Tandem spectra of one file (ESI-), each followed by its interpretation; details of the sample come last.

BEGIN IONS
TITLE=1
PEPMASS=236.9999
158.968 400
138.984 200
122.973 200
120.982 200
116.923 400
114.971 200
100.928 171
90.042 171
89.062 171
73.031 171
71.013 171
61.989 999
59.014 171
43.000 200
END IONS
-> By mass alone: 71.013 C3H3O2-, 59.014 C2H3O2-. Formula: undetermined. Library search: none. RT 391 s.

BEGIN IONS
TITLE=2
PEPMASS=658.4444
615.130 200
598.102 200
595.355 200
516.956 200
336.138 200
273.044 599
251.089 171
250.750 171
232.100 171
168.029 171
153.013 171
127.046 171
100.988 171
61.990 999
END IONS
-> Tentative formulas, best first: C35H65NO8P-, score 0.11. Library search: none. RT 391 s.

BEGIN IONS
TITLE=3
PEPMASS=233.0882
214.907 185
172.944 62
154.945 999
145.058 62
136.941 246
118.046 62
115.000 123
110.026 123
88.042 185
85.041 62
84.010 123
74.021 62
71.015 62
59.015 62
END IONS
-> By mass alone: 85.041 C3H5N2O-, 84.010 C3H2NO2-, 71.015 C3H3O2-, 59.015 C2H3O2-. Formula: undetermined. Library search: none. RT 392 s.

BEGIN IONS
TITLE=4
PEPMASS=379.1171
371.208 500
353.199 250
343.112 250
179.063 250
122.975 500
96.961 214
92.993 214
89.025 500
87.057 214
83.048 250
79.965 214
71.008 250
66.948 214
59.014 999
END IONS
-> By mass alone: 89.025 C3H5O3-, 87.057 C3H7N2O-, 59.014 C2H3O2-. Formula: undetermined. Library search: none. RT 392 s.

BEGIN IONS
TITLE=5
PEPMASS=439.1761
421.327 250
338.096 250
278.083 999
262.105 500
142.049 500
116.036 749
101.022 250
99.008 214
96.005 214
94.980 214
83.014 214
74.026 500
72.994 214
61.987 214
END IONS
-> By mass alone: 116.036 C4H6NO3-, 74.026 C2H4NO2-, 72.994 C2HO3-. Formula: undetermined. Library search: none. RT 392 s.

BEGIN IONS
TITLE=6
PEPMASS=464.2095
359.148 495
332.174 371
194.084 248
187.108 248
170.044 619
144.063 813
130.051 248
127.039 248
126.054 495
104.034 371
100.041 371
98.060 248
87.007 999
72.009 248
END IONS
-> Losses from the precursor: C5H8O4 to 332.174. By mass alone: 72.009 C2H2NO2-. Formula: undetermined. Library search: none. RT 392 s.

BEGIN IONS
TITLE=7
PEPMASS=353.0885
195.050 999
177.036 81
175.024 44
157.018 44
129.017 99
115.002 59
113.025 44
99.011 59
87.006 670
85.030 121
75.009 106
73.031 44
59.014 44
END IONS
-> By mass alone: 99.011 C4H3O3-, 85.030 C4H5O2-, 75.009 C2H3O3-. Formula: undetermined. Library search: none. RT 393 s.

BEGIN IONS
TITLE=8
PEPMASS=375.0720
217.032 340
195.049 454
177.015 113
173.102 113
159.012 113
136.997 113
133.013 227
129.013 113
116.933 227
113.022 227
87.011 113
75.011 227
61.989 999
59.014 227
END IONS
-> By mass alone: 59.014 C2H3O2-. Formula: undetermined. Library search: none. RT 393 s.

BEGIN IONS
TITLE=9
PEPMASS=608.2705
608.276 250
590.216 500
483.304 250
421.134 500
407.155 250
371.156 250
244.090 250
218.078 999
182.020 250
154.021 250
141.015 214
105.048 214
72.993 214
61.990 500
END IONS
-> By mass alone: 72.993 C2HO3-. Formula: undetermined. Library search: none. RT 395 s.

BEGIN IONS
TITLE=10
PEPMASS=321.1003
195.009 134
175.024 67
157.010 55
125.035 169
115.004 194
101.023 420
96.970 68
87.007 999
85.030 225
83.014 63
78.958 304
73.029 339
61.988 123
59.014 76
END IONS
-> By mass alone: 115.004 C4H3O4-, 73.029 C3H5O2-, 59.014 C2H3O2-. Formula: undetermined. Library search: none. RT 396 s.

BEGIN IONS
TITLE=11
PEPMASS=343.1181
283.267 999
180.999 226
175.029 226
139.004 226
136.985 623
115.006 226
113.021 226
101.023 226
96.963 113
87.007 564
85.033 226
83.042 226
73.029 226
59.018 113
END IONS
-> By mass alone: 73.029 C3H5O2-. Formula: undetermined. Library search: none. RT 396 s.

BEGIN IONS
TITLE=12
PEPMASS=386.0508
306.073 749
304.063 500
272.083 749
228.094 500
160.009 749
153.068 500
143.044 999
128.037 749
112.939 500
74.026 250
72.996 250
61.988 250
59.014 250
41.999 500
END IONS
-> By mass alone: 74.026 C2H4NO2-, 59.014 C2H3O2-. Formula: undetermined. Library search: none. RT 396 s.

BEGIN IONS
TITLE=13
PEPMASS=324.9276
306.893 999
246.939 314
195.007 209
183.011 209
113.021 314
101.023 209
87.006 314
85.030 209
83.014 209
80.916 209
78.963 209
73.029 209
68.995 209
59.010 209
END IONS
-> By mass alone: 85.030 C4H5O2-, 73.029 C3H5O2-. Formula: undetermined. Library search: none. RT 397 s.

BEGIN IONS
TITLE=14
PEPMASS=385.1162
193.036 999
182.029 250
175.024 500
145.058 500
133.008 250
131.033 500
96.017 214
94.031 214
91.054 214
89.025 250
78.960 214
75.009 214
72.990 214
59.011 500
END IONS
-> By mass alone: 89.025 C3H5O3-, 75.009 C2H3O3-. Formula: undetermined. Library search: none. RT 398 s.

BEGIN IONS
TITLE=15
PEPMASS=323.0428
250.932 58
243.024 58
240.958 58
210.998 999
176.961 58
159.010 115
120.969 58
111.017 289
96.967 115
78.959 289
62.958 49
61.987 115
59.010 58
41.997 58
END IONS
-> Tentative formulas, best first: C13H12N2O6P-, score 0.30. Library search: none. RT 399 s.

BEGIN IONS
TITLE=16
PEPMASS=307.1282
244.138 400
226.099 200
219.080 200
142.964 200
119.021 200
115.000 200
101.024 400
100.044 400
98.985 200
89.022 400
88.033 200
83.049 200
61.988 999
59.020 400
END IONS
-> Formula: undetermined. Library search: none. RT 399 s.

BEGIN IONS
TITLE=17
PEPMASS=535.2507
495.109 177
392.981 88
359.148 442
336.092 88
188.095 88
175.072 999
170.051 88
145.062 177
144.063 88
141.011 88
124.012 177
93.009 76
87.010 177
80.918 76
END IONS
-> By mass alone: 145.062 C5H9N2O3-, 87.010 C3H3O3-. Formula: undetermined. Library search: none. RT 400 s.

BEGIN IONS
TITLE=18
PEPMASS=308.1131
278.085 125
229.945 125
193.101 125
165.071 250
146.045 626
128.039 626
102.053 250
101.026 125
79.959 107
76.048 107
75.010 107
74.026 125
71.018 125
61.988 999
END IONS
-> By mass alone: 75.010 C2H3O3-, 74.026 C2H4NO2-. Formula: undetermined. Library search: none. RT 401 s.

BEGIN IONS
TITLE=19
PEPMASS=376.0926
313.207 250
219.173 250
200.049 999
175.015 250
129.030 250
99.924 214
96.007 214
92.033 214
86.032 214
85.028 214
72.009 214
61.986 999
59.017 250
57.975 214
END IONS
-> By mass alone: 72.009 C2H2NO2-. Formula: undetermined. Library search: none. RT 403 s.

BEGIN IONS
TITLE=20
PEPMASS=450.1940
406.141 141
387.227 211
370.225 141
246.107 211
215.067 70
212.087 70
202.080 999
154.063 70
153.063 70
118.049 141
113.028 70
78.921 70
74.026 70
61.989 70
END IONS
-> By mass alone: 74.026 C2H4NO2-. Formula: undetermined. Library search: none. RT 403 s.

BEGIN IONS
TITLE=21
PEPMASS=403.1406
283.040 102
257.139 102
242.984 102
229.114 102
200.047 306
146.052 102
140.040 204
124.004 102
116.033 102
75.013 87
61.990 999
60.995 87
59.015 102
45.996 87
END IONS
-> By mass alone: 59.015 C2H3O2-. Formula: undetermined. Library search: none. RT 404 s.

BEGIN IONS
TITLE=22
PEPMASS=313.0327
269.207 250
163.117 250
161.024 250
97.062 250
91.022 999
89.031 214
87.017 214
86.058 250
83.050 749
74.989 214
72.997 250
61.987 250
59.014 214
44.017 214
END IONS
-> By mass alone: 59.014 C2H3O2-. Formula: undetermined. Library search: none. The spectrum may be mixed. RT 405 s.

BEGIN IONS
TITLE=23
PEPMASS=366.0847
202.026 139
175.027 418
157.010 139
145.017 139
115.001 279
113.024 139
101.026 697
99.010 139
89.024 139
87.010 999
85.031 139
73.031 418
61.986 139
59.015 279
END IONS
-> By mass alone: 99.010 C4H3O3-, 89.024 C3H5O3-, 87.010 C3H3O3-, 85.031 C4H5O2-, 73.031 C3H5O2-, 59.015 C2H3O2-. Formula: undetermined. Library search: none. RT 408 s.

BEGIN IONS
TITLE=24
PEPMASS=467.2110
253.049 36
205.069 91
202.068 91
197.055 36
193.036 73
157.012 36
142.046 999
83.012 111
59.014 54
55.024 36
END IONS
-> By mass alone: 59.014 C2H3O2-. Tentative formulas, best first: C25H31N4O3S-, score 0.18. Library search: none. RT 408 s.

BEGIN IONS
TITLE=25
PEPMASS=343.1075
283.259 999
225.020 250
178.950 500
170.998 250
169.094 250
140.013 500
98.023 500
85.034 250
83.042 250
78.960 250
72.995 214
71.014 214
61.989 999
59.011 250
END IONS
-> By mass alone: 72.995 C2HO3-, 71.014 C3H3O2-. Formula: undetermined. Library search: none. RT 409 s.

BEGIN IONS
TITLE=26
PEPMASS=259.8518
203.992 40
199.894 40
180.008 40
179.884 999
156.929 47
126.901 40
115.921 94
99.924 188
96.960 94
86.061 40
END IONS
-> Likely inorganic or metal-containing ion. RT 411 s.

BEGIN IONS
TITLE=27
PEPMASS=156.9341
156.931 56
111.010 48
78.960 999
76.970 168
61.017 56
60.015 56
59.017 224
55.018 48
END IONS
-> Likely inorganic or metal-containing ion. RT 412 s.

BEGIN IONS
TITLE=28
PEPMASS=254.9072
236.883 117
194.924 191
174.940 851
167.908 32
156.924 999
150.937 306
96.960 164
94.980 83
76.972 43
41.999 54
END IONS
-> Likely inorganic or metal-containing ion. RT 412 s.

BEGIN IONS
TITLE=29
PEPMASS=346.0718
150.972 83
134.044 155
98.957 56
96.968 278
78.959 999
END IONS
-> Likely inorganic or metal-containing ion. RT 412 s.

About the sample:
Source: Haliotis discus hannai
Mass spectrometer: ABI Sciex 5600 TripleTOF
Study design: Juvenile Pacific abalone were acclimated at 10 °C or 30 °C for 62 days, then exposed to acute 31 °C heat stress. Hepatopancreas metabolomes were compared before and after heat exposure to study metabolic adaptation to heat.
Method: negative ion mode, HILIC
Acclimation: 30 °C for 62 days
Treatment: 31 °C acute heat for 3 hours
Material: hepatopancreas
Sample: chromatography: HILIC; Acquity UPLC BEH Amide (100 x 2.1mm, 1.7µm)
Study: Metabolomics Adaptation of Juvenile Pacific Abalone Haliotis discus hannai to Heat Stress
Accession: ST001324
